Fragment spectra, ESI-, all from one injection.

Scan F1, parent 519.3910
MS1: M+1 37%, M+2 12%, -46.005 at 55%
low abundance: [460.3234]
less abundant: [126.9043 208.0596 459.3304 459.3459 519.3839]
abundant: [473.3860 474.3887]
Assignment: Ion formula probably C28H55O8-. This scan alone may not settle the call. Estimated probability 0.88. Elutes at 10.4 min.
Fragment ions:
473.3860: C27H53O6- (loss of CH2O2)

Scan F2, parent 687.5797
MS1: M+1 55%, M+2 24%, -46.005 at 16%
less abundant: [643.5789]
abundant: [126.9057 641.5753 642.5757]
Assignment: Reads as inorganic or metal-containing ion. Estimated probability 0.80. Elutes at 10.4 min.

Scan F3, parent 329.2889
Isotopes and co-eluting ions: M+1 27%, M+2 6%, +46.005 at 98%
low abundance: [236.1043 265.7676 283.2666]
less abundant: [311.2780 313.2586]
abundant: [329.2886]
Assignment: Ion formula probably C20H41OS-. This scan alone may not settle the call. Elutes at 10.4 min.

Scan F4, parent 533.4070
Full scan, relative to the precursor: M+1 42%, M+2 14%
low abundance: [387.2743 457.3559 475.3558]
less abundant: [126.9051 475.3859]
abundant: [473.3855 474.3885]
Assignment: Ion formula probably C29H57O8-. Another ion of the same compound would help confirm this. Estimated probability 0.52. Elutes at 10.4 min.
Fragment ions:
473.3855: C27H53O6- (loss of C2H4O2)

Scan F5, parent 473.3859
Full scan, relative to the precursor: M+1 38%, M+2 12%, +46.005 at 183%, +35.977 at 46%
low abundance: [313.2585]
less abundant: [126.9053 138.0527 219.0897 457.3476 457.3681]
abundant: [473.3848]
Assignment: Ion formula probably C27H53O6-. This scan alone may not settle the call. Elutes at 10.4 min.

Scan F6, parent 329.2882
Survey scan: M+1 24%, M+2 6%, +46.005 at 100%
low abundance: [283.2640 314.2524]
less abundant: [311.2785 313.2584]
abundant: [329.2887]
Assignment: Ion formula probably C20H41OS-. This scan alone may not settle the call. Estimated probability 0.70. Elutes at 10.4 min.
Fragment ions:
311.2785: C20H39S- (loss of H2O)
313.2584: C19H37OS- (loss of CH4)
329.2887: precursor

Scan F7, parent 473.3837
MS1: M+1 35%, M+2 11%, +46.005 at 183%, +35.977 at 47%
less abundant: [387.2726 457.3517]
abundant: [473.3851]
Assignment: Ion formula probably C27H53O6-. This scan alone may not settle the call. Elutes at 10.4 min.

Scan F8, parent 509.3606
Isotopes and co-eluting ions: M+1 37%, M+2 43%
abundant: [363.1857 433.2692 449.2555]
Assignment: Ion formula probably C27H54ClO6-. Another ion of the same compound would help confirm this. Much of the strong signal is not assigned to this ion. Elutes at 10.4 min.

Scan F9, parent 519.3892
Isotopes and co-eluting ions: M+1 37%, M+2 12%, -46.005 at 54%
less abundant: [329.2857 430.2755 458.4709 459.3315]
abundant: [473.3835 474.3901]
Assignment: Composition C28H55O8-; not identified further. This scan alone may not settle the call. Estimated probability 0.96. Elutes at 10.5 min.
Fragment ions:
459.3315: C25H47O7- (loss of C3H8O)
473.3835: C27H53O6- (loss of CH2O2)

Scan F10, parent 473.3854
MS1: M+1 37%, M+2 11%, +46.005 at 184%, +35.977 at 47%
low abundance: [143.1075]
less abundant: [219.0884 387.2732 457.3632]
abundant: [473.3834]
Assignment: Ion formula probably C27H53O6-. This scan alone may not settle the call. Elutes at 10.5 min.

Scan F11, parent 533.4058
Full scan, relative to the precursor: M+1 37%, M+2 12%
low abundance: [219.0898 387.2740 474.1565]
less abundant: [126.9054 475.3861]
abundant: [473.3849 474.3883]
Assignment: Ion formula probably C29H57O8-. Another ion of the same compound would help confirm this. Estimated probability 0.72. Elutes at 10.5 min.
Fragment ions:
473.3849: C27H53O6- (loss of C2H4O2)

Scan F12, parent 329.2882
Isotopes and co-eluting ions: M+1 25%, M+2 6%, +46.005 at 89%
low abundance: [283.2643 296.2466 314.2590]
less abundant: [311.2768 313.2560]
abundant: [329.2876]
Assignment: Ion formula probably C20H41OS-. This scan alone may not settle the call. Estimated probability 0.70. Elutes at 10.5 min.
Fragment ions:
311.2768: C20H39S- (loss of H2O)
313.2560: C19H37OS- (loss of CH4)
329.2876: precursor

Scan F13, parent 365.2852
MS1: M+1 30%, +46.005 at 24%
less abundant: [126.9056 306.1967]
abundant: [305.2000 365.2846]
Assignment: Ion formula probably C26H37O-. Another ion of the same compound would help confirm this. Elutes at 10.5 min.

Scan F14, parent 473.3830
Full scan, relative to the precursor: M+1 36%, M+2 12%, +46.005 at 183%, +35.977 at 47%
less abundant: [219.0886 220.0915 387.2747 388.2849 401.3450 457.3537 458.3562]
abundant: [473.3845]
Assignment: Ion formula probably C27H53O6-. This scan alone may not settle the call. Elutes at 10.5 min.

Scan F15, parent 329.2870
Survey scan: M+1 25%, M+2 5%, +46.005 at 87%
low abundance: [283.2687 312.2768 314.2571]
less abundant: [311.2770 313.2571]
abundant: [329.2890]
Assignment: Ion formula probably C20H41OS-. This scan alone may not settle the call. Estimated probability 0.68. Elutes at 10.5 min.
Fragment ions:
311.2770: C20H39S- (loss of H2O)
313.2571: C19H37OS- (loss of CH4)
329.2890: precursor

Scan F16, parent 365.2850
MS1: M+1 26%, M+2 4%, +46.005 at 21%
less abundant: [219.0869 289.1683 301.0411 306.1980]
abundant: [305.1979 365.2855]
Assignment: Ion formula probably C26H37O-. Another ion of the same compound would help confirm this. Elutes at 10.5 min.

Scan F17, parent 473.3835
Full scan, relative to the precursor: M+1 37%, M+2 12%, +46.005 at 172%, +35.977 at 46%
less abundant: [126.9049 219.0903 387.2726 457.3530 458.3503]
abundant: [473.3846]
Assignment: Ion formula probably C27H53O6-. This scan alone may not settle the call. Elutes at 10.5 min.

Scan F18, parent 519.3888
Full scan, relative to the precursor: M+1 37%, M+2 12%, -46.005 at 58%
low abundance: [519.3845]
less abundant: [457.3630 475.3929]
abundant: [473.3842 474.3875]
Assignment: Composition C28H55O8-; not identified further. This scan alone may not settle the call. Estimated probability 0.96. Elutes at 10.5 min.
Fragment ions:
473.3842: C27H53O6- (loss of CH2O2)
519.3845: precursor

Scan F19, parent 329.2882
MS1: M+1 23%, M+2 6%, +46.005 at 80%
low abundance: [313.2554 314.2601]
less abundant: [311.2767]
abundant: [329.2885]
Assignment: Ion formula probably C20H41OS-. This scan alone may not settle the call. Elutes at 10.5 min.

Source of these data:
Organism or sample type: Asparagopsis taxiformis
Instrument: Bruker timsTOF
Time: Fall
Sampling year: 2022
Material: gametophyte thalli
Sample: fractiontype: F'; month: 10
Data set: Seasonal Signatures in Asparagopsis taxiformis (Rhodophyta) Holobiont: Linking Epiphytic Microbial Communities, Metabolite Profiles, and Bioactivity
